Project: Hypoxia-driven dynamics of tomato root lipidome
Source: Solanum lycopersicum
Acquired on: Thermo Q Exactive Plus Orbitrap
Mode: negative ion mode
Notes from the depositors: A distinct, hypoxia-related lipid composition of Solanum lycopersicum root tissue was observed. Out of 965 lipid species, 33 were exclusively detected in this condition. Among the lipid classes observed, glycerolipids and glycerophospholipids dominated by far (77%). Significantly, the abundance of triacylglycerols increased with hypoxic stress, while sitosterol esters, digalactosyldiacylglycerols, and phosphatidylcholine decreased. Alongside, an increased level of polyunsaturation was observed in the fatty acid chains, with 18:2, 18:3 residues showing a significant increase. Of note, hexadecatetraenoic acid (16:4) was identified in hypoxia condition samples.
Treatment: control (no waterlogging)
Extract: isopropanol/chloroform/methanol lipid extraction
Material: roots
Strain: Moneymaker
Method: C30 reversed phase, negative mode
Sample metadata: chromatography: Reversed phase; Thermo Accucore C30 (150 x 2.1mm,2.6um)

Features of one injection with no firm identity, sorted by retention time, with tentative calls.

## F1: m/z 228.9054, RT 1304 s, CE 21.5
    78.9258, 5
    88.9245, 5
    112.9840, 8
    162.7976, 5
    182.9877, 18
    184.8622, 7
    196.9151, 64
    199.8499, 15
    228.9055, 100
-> Reads as inorganic or metal-containing ion. The spectrum may be mixed.

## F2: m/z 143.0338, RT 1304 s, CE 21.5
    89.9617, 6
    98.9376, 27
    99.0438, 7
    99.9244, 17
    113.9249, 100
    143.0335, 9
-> Reads as inorganic or metal-containing ion. The spectrum may be mixed.

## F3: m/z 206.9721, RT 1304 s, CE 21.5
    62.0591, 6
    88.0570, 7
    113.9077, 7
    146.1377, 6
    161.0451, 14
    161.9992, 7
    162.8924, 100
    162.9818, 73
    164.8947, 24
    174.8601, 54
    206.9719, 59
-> Reads as inorganic or metal-containing ion. The spectrum may be mixed.

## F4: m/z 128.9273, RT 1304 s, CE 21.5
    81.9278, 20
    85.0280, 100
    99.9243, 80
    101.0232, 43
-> Reads as inorganic or metal-containing ion. A better scan would help confirm this. The spectrum may be mixed.

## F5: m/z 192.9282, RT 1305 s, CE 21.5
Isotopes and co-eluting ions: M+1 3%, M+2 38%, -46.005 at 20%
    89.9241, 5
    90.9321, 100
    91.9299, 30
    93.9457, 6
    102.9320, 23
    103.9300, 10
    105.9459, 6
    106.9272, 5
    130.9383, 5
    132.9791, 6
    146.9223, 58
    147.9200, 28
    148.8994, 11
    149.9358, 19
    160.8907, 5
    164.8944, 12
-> Reads as inorganic or metal-containing ion.

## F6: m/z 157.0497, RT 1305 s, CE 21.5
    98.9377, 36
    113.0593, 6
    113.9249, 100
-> Reads as inorganic or metal-containing ion. The spectrum may be mixed.

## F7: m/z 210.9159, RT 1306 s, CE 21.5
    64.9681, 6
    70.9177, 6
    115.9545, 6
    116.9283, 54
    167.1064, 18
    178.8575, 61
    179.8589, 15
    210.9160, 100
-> Reads as inorganic or metal-containing ion.

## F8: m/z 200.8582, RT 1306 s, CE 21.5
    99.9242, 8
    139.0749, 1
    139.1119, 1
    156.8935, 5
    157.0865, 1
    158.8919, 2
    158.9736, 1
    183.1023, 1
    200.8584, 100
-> Reads as inorganic or metal-containing ion.

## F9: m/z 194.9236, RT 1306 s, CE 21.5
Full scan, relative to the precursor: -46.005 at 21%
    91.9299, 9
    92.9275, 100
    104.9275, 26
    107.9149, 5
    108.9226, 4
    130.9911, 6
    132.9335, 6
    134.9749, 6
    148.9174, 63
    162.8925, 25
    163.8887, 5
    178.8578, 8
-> Reads as inorganic or metal-containing ion.

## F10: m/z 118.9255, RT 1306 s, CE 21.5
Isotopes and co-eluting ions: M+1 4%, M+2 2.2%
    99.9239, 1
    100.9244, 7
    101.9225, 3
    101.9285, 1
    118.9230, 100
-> Reads as inorganic or metal-containing ion.

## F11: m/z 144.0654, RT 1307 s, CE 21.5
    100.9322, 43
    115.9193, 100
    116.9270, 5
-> Reads as inorganic or metal-containing ion.

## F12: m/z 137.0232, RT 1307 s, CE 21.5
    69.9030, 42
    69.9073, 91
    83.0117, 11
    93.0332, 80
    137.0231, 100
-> Reads as inorganic or metal-containing ion. A better scan would help confirm this. The spectrum may be mixed.

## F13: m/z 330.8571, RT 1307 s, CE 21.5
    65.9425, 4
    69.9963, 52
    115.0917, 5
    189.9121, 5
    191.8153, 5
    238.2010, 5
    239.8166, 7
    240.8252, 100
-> Reads as inorganic or metal-containing ion.

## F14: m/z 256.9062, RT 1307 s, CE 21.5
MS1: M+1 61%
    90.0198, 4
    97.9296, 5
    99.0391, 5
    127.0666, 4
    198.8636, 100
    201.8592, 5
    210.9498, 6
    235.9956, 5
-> Reads as inorganic or metal-containing ion. A better scan would help confirm this.

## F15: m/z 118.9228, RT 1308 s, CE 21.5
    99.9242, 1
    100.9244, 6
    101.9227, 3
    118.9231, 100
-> Reads as inorganic or metal-containing ion.

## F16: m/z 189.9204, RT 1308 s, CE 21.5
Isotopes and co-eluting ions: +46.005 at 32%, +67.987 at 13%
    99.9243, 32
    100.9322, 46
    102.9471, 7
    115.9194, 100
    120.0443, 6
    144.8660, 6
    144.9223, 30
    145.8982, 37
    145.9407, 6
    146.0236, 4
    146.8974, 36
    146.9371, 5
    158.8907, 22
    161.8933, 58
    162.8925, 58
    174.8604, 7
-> Reads as inorganic or metal-containing ion.

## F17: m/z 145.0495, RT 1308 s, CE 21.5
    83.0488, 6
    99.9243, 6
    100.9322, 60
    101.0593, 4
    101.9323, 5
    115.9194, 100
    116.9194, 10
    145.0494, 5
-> Reads as inorganic or metal-containing ion. The spectrum may be mixed.

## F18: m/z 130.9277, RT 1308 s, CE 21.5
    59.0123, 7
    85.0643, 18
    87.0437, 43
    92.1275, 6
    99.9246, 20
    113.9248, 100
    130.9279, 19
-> Reads as inorganic or metal-containing ion. The spectrum may be mixed.

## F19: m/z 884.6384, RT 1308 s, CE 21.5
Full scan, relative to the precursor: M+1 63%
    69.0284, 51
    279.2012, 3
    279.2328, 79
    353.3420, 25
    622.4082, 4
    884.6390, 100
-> C49H91NO10P-; most likely C49H92NO10P as [M-H]-. No structure assigned. Likely class: Glycerophospholipids. A better scan would help confirm this.
Fragment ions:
279.2328 = C18H31O2-
353.3420 = C23H45O2-
622.4082 = C31H61NO9P-
884.6390 = C49H91NO10P- (precursor)

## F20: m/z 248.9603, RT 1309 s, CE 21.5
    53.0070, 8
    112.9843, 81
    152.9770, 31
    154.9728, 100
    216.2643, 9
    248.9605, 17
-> Reads as inorganic or metal-containing ion.

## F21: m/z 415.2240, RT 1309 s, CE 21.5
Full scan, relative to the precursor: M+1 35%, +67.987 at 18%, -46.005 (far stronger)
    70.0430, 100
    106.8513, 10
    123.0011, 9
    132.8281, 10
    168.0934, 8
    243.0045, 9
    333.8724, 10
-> Best ion formula, uncertain: C23H31N2O5-.

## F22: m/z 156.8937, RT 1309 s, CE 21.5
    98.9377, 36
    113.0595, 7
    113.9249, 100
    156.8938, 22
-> Reads as inorganic or metal-containing ion. The spectrum may be mixed.

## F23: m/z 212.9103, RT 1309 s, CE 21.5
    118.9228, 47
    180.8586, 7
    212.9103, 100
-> Reads as inorganic or metal-containing ion.

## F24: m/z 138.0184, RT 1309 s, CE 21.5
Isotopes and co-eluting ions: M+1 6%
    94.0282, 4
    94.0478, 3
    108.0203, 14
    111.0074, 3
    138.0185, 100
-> Reads as inorganic or metal-containing ion. A better scan would help confirm this.

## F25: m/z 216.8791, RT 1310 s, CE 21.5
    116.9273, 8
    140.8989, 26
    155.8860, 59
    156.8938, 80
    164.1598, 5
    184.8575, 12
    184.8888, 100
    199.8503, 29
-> Reads as inorganic or metal-containing ion.
